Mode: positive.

MsmsSpectrum(id="S1", precursor=387.2014, z="1+", moz=[83.086, 167.070, 143.070, 125.096, 111.080, 175.099, 69.070, 97.101, 387.201, 337.106, 189.112, 213.112, 97.065, 55.055, 227.127, 107.086, 305.079, 137.060, 99.044, 95.085, 123.080, 195.065, 161.083, 125.060, 93.070, 79.054, 191.070, 157.086, 319.095, 81.070, 109.065, 183.102, 369.140, 291.106, 107.050, 338.110], i=[100, 93, 84, 78, 61, 57, 55, 51, 48, 43, 40, 34, 33, 32, 31, 30, 30, 29, 28, 25, 22, 20, 20, 20, 20, 20, 20, 20, 20, 20, 18, 18, 17, 17, 16, 16], ann=["C6H11+", "C9H11O3+", "C7H11O3+", "", "C7H11O+", "", "C5H9+", "C7H13+", "C19H31O8+ precursor", "", "C9H17O4+", "C11H17O4+", "C6H9O+", "C4H7+", "C12H19O4+", "C8H11+", "", "C8H9O2+", "C5H7O2+", "C7H11+", "", "C10H11O4+", "", "C7H9O2+", "C7H9+", "C6H7+", "C11H11O3+", "C8H13O3+", "", "C6H9+", "C7H9O+", "C10H15O3+", "", "C12H19O8+ loss of C7H12", "C7H7O+", ""])
Likely formula C19H30O8 ([M+H]+, ion C19H31O8+). This scan alone may not settle the call. It comes off at 3.4 min.

MsmsSpectrum(id="S2", precursor=464.2500, z="1+", moz=[227.127, 139.075, 245.138, 167.070, 125.096, 189.112, 429.211, 411.200, 97.101, 241.107, 123.080, 228.131, 151.075, 93.070, 111.080, 259.117, 171.101, 107.086, 430.223, 121.065, 81.070, 95.085, 83.086, 246.141, 140.079, 149.096, 121.101, 412.205, 153.091, 431.227, 349.161, 243.122, 167.107, 447.346, 168.074, 143.107], i=[100, 94, 72, 59, 40, 35, 33, 23, 23, 22, 16, 15, 14, 14, 14, 13, 11, 10, 9, 9, 9, 9, 8, 8, 8, 8, 8, 8, 8, 8, 7, 7, 7, 7, 7, 7], ann=["C12H19O4+", "C8H11O2+", "C12H21O5+", "C9H11O3+", "", "C9H17O4+", "C21H33O9+ loss of H2O + NH3", "C21H31O8+ loss of 2 H2O + NH3", "C7H13+", "C12H17O5+", "", "", "C9H11O2+", "C7H9+", "C7H11O+", "C12H19O6+", "C9H15O3+", "C8H11+", "", "C8H9O+", "C6H9+", "C7H11+", "C6H11+", "", "", "C10H13O+", "C9H13+", "", "C9H13O2+", "", "", "C12H19O5+", "C10H15O2+", "", "", "C8H15O2+"])
Best ion formula, uncertain: C21H38NO10+. It comes off at 3.4 min.

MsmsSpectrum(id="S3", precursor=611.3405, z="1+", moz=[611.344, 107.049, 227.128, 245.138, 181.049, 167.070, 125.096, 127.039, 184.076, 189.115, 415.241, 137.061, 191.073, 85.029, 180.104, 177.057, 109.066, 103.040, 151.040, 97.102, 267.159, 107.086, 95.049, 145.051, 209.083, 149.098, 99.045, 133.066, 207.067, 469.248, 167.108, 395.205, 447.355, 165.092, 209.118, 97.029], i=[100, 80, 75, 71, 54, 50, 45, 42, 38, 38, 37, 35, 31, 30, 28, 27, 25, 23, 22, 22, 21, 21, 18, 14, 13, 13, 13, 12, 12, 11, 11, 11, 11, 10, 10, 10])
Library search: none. Formula: undetermined. Low-mass fragments fit 167.108 C10H15O2+, 109.066 C7H9O+, 107.086 C8H11+, 97.102 C7H13+, 97.029 C5H5O2+, 85.029 C4H5O2+. It comes off at 3.4 min.

MsmsSpectrum(id="S4", precursor=422.2400, z="1+", moz=[227.127, 245.138, 217.107, 231.122, 387.201, 213.112, 123.042, 143.070, 125.096, 189.112, 175.097, 83.086, 111.080, 97.101, 199.096, 69.070, 388.205, 107.085, 157.086, 228.131, 246.142, 97.065, 125.060, 161.083, 81.070, 93.070, 95.085, 99.044, 55.055, 369.192, 135.081, 153.091, 109.065, 85.065, 123.080, 139.075], i=[100, 99, 73, 73, 70, 65, 59, 52, 51, 51, 45, 36, 27, 26, 24, 18, 17, 17, 17, 17, 15, 14, 13, 12, 12, 12, 12, 11, 11, 11, 10, 10, 10, 10, 9, 9], ann=["C12H19O4+", "C12H21O5+", "C10H17O5+", "C11H19O5+", "C19H31O8+ loss of H2O + NH3", "C11H17O4+", "", "C7H11O3+", "", "C9H17O4+", "C8H15O4+", "C6H11+", "C7H11O+", "C7H13+", "C10H15O4+", "C5H9+", "", "C8H11+", "C8H13O3+", "", "", "C6H9O+", "C7H9O2+", "", "C6H9+", "C7H9+", "C7H11+", "C5H7O2+", "C4H7+", "C19H29O7+ loss of 2 H2O + NH3", "C9H11O+", "C9H13O2+", "C7H9O+", "C5H9O+", "", "C8H11O2+"])
Best ion formula, uncertain: C19H36NO9+. It comes off at 3.4 min.

MsmsSpectrum(id="S5", precursor=301.1041, z="1+", moz=[269.080, 99.044, 301.106, 137.060, 273.112, 125.096, 81.070, 194.941, 93.070, 97.065, 71.049, 107.085, 270.083, 85.065, 141.093, 180.102, 95.049, 149.060, 241.087, 95.085, 99.080, 212.951, 181.065, 151.039, 267.199, 109.065, 209.063, 189.114, 133.066, 123.082, 119.087, 109.102, 121.066, 139.077, 121.102, 127.077], i=[100, 69, 58, 43, 35, 23, 23, 21, 20, 20, 19, 19, 18, 18, 18, 18, 17, 17, 16, 16, 16, 15, 15, 14, 14, 14, 14, 13, 13, 13, 13, 12, 12, 12, 12, 12], ann=["C16H13O4+ loss of CH4O", "C5H7O2+", "C17H17O5+ precursor", "C8H9O2+", "C16H17O4+ loss of CO", "", "C6H9+", "", "C7H9+", "C6H9O+", "C4H7O+", "C8H11+", "", "C5H9O+", "", "", "C6H7O+", "C9H9O2+", "C15H13O3+ loss of C2H4O2", "C7H11+", "C6H11O+", "", "C13H9O+", "C8H7O3+", "", "C7H9O+", "", "", "", "", "", "", "", "", "", ""])
Best ion formula, uncertain: C17H17O5+. This scan alone may not settle the call. It comes off at 3.4 min.

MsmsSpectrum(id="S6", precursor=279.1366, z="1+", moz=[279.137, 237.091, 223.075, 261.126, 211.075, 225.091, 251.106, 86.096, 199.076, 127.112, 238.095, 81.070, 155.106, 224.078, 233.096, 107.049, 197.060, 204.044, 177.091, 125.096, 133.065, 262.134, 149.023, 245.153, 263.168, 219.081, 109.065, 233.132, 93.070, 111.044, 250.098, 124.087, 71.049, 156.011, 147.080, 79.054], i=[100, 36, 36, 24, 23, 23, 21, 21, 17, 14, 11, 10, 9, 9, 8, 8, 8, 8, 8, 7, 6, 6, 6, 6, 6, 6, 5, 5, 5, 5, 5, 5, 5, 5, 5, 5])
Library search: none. Tentative formulas, best first: C11H23N2O4S+ (92% of fragment height). Mass differences fit H2O to 261.126, C3H6 to 237.091, C4H8 to 223.075, C5H8 to 211.075. Low-mass fragments fit 93.070 C7H9+, 86.096 C5H12N+, 81.070 C6H9+, 79.054 C6H7+. Commonly read as 86.096 (leucine or isoleucine immonium), though other structures fit. It comes off at 3.4 min.

MsmsSpectrum(id="S7", precursor=637.2242, z="1+", moz=[637.225, 440.145, 466.234, 468.250, 467.247, 344.180, 591.329, 125.098, 441.155, 137.061, 107.050, 425.124, 301.158, 181.052, 593.338, 343.169, 299.143, 83.050, 95.086, 121.066, 410.142, 143.107, 109.066, 149.061, 89.060, 371.112, 135.082, 85.065, 151.041, 179.070, 177.055, 151.077, 163.077, 123.045, 85.029, 79.055], i=[100, 48, 23, 19, 15, 14, 13, 10, 10, 10, 10, 5, 5, 5, 5, 5, 5, 5, 4, 4, 4, 4, 4, 4, 4, 4, 3, 3, 3, 3, 3, 3, 3, 3, 3, 3], ann=["C32H38NaO12+ precursor", "", "", "", "", "", "", "", "", "C8H9O2+", "C7H7O+", "C23H21O8+", "", "", "", "", "", "C5H7O+", "C7H11+", "C8H9O+", "", "C8H15O2+", "C7H9O+", "C9H9O2+", "C4H9O2+", "", "", "C5H9O+", "", "C10H11O3+", "C10H9O3+", "", "", "", "C4H5O2+", "C6H7+"])
Best ion formula, uncertain: C32H38NaO12+. It comes off at 3.4 min.
Candidates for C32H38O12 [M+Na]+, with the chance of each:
buddlenol C, COc1cc(C(O)C(CO)Oc2c(OC)cc(C3OCC4C(c5cc(OC)c(O)c(OC)c5)OCC34)cc2OC)ccc1O (0.15)
COc1ccc(C(O)C(CO)Oc2c(OC)cc(C3OCC4C(c5cc(OC)c(O)c(OC)c5)OCC34)cc2OC)cc1O (0.08)
COc1cc(C(O)C(CO)Oc2c(OC)cc(C3OC(c4cc(OC)c(O)c(OC)c4)C4COCC34)cc2OC)ccc1O (0.04)
COc1cc(C2OCC3C(c4cc(OC)c(OC(CO)C(O)c5cccc(O)c5OC)c(OC)c4)OCC23)cc(OC)c1O (0.04)
COc1cc(C(O)C(OC)Oc2c(OC)cc(C3OCC4C(c5cc(OC)c(O)c(OC)c5)OCC34)cc2OC)ccc1O (0.03)
none of these (0.66)

MsmsSpectrum(id="S8", precursor=478.2400, z="1+", moz=[281.153, 107.049, 211.075, 133.065, 282.156, 125.096, 85.028, 123.080, 227.131, 99.044, 187.114, 107.085, 447.347, 189.114, 117.070, 225.091, 59.049, 83.049, 97.101, 245.137, 95.085, 147.080, 95.049, 109.065, 149.096, 135.081, 153.091, 81.070, 109.101, 171.119, 123.045, 151.076, 121.101, 177.091, 93.070, 239.107], i=[100, 49, 28, 25, 25, 23, 16, 16, 14, 13, 12, 12, 11, 10, 10, 10, 10, 10, 9, 9, 9, 9, 9, 9, 9, 8, 8, 8, 8, 8, 8, 8, 8, 8, 8, 8], ann=["C19H21O2+", "C7H7O+", "C14H11O2+", "C9H9O+", "", "", "C4H5O2+", "", "", "C5H7O2+", "", "C8H11+", "", "", "C9H9+", "C15H13O2+", "C3H7O+", "C5H7O+", "C7H13+", "C12H21O5+", "C7H11+", "C10H11O+", "C6H7O+", "C7H9O+", "C10H13O+", "C9H11O+", "C9H13O2+", "C6H9+", "C8H13+", "", "C7H7O2+", "C9H11O2+", "C9H13+", "C11H13O2+", "C7H9+", "C16H15O2+"])
Likely formula C25H32O8 ([M+NH4]+, ion C25H36NO8+). It comes off at 3.4 min.

MsmsSpectrum(id="S9", precursor=667.2350, z="1+", moz=[295.131, 440.143, 145.088, 107.050, 167.072, 205.050, 123.045, 89.060, 447.352, 149.061, 81.034, 441.151, 181.051, 133.088, 83.050, 180.104, 127.076, 127.040, 191.071, 207.067, 123.081, 85.029, 121.065, 203.071, 147.045, 133.066, 131.052, 147.082, 87.045, 207.103, 145.066, 161.061, 107.086, 137.061, 109.066, 335.187], i=[100, 72, 52, 42, 38, 37, 34, 27, 20, 18, 17, 17, 17, 16, 15, 15, 15, 14, 14, 14, 14, 13, 13, 13, 13, 12, 12, 12, 12, 12, 12, 11, 11, 11, 11, 11], ann=["", "", "", "C7H7O+", "", "C11H9O4+", "C7H7O2+", "C4H9O2+", "", "", "C5H5O+", "", "", "", "C5H7O+", "", "C7H11O2+", "C6H7O3+", "C11H11O3+", "", "", "C4H5O2+", "C8H9O+", "C12H11O3+", "C9H7O2+", "C9H9O+", "", "", "C4H7O2+", "C12H15O3+", "", "C10H9O2+", "C8H11+", "C8H9O2+", "C7H9O+", "C19H27O5+"])
Best ion formula, uncertain: C33H40NaO13+. This scan alone may not settle the call. It comes off at 3.4 min.
Candidates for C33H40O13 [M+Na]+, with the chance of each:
COc1cc(C2OCC3C(c4cc(OC)c(OC(CO)C(O)c5ccc(OC)c(O)c5OC)c(OC)c4)OCC23)cc(OC)c1O (0.24)
COc1cc(C(O)C(CO)Oc2c(OC)cc(C3OCC4C(c5cc(OC)c(O)c(OC)c5)OCC34)cc2OC)cc(OC)c1O (0.13)
none of these (0.63)

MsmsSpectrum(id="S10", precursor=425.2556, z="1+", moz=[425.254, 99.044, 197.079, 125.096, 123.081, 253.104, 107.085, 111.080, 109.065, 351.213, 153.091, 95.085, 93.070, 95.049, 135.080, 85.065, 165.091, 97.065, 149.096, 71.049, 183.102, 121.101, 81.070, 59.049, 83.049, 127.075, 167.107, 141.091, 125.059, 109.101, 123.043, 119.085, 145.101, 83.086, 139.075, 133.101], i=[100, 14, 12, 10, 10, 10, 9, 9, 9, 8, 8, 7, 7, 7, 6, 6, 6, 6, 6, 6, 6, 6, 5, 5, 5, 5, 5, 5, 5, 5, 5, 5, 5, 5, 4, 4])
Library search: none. Formula: undetermined. Low-mass fragments fit 145.101 C11H13+, 133.101 C10H13+, 121.101 C9H13+, 119.085 C9H11+, 109.101 C8H13+, 107.085 C8H11+, 95.085 C7H11+, 93.070 C7H9+, 83.086 C6H11+, 81.070 C6H9+, 59.049 C3H7O+. It comes off at 3.4 min.

MsmsSpectrum(id="S11", precursor=589.2638, z="1+", moz=[107.049, 127.039, 103.040, 145.051, 85.028, 99.044, 125.096, 109.028, 147.083, 143.107, 187.115, 81.034, 447.347, 133.067, 107.087, 189.130, 97.066, 123.082, 197.063, 108.053, 121.066, 59.050, 69.034, 153.093, 373.186, 71.050, 135.082, 391.197, 83.050, 161.098, 109.066, 137.062, 93.071, 95.087, 155.109, 81.071], i=[100, 66, 29, 28, 25, 23, 22, 22, 14, 14, 13, 13, 12, 12, 11, 11, 10, 10, 10, 10, 10, 9, 9, 9, 8, 8, 8, 8, 8, 8, 8, 8, 8, 7, 7, 7], ann=["C7H7O+", "C6H7O3+", "C4H7O3+", "", "C4H5O2+", "C5H7O2+", "", "C6H5O2+", "", "C8H15O2+", "", "C5H5O+", "", "", "C8H11+", "", "C6H9O+", "", "", "", "", "C3H7O+", "C4H5O+", "", "C18H29O8+", "C4H7O+", "", "C18H31O9+", "C5H7O+", "", "C7H9O+", "", "C7H9+", "C7H11+", "", "C6H9+"])
The ion is C31H41O11+. This scan alone may not settle the call. It comes off at 3.5 min.

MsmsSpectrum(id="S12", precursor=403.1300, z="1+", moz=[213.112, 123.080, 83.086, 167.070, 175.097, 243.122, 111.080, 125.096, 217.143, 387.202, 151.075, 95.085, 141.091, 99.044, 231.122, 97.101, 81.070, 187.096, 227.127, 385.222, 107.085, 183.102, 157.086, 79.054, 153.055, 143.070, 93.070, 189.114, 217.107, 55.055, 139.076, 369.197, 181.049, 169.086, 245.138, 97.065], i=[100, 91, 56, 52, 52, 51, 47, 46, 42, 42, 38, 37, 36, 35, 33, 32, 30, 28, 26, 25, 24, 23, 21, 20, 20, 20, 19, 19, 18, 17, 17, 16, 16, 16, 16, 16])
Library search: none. Formula: undetermined. Low-mass fragments fit 107.085 C8H11+, 97.101 C7H13+, 95.085 C7H11+, 93.070 C7H9+, 83.086 C6H11+, 81.070 C6H9+, 79.054 C6H7+, 55.055 C4H7+. It comes off at 3.4 min.

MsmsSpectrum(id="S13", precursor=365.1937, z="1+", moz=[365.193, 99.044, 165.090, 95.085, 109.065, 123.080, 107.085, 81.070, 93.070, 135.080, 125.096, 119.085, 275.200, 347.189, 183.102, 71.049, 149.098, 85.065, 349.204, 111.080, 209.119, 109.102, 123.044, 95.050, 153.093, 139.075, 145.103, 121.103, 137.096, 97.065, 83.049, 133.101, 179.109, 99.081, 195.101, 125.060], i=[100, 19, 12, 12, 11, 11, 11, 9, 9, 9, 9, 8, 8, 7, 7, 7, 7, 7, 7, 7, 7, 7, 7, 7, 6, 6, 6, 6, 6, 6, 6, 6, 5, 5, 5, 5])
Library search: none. Tentative formulas, best first: C20H29O6+ (82% of fragment height). Low-mass fragments fit 133.101 C10H13+, 119.085 C9H11+, 109.102 C8H13+, 107.085 C8H11+, 99.081 C6H11O+, 95.085 C7H11+, 95.050 C6H7O+, 93.070 C7H9+, 81.070 C6H9+. It comes off at 3.4 min.

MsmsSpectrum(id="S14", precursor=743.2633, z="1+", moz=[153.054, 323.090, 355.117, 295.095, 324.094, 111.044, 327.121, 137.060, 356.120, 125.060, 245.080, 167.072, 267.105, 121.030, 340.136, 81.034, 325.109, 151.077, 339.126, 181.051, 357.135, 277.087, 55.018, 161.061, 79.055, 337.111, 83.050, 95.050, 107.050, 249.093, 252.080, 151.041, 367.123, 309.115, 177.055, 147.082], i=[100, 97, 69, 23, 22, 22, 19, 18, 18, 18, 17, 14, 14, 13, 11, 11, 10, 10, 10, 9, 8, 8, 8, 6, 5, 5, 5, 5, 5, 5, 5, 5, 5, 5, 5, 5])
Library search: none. Formula: undetermined. Low-mass fragments fit 79.055 C6H7+, 55.018 C3H3O+. It comes off at 3.4 min.

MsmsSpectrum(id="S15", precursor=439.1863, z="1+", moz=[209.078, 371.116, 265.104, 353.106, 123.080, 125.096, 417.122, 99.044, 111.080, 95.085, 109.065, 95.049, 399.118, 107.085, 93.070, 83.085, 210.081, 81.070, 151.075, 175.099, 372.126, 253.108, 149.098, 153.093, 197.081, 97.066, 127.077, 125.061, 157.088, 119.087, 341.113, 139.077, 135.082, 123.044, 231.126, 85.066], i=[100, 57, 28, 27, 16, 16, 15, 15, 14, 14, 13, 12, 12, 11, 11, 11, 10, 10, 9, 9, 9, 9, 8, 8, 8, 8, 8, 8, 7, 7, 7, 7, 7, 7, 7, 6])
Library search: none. Formula: undetermined. Low-mass fragments fit 107.085 C8H11+, 97.066 C6H9O+, 95.085 C7H11+, 93.070 C7H9+, 85.066 C5H9O+, 83.085 C6H11+, 81.070 C6H9+. It comes off at 3.4 min.

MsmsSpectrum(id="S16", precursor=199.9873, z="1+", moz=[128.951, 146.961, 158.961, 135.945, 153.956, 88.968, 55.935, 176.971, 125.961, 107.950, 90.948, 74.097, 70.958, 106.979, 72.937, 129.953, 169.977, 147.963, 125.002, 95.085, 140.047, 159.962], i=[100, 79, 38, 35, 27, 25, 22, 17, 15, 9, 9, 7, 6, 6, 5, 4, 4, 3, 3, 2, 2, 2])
Likely inorganic or metal-containing ion. It comes off at 3.4 min.

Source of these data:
Species: Homo sapiens
MS platform: Q Exactive
Preparation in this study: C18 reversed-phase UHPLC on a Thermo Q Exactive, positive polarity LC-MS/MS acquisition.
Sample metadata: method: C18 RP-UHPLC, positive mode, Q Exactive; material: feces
Data set: ONR HumanStudy
